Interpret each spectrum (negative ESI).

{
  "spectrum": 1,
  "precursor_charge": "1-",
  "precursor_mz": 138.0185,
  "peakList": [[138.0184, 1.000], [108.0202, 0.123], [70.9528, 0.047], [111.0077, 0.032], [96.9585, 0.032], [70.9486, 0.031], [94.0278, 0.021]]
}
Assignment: Likely inorganic or metal-containing ion. This scan alone may not settle the call. RT = 36.7 min Energy setting: 21.5.

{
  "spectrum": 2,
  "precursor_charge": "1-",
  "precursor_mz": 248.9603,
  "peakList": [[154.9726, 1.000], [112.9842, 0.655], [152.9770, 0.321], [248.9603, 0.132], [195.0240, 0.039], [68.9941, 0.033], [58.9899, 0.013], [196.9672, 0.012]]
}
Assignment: Likely inorganic or metal-containing ion. RT = 36.7 min Energy setting: 21.5.

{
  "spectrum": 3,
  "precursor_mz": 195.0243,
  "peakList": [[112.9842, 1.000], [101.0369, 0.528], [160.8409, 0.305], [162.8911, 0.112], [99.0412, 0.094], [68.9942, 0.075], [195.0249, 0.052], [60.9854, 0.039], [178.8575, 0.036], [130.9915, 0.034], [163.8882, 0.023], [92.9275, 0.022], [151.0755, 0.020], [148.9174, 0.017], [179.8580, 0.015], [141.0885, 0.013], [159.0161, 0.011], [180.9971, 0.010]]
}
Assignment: Likely inorganic or metal-containing ion. RT = 36.7 min Energy setting: 21.5.

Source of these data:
Organism or sample type: Solanum lycopersicum
MS platform: Thermo Q Exactive Plus Orbitrap
Material: roots
Treatment: hypoxia (48 h waterlogging)
Method: C30 reversed phase, negative mode
Strain: Moneymaker
Extract: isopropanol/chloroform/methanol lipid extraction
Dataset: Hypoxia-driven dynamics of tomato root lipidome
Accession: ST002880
